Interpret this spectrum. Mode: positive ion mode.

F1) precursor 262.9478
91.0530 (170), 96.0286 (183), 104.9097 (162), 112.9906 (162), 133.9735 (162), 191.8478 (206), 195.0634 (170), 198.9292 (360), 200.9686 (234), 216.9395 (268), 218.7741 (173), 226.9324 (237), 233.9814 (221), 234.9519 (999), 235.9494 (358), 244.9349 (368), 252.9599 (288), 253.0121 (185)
Likely inorganic or metal-containing ion. Elutes at 1.0 min.

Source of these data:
Instrument: maXis
Sample: method: C18 reversed phase, positive mode, maXis Impact; run type: blank
Title: Metabolome vs Metagenome Project
Keywords: Bacteria, ISS
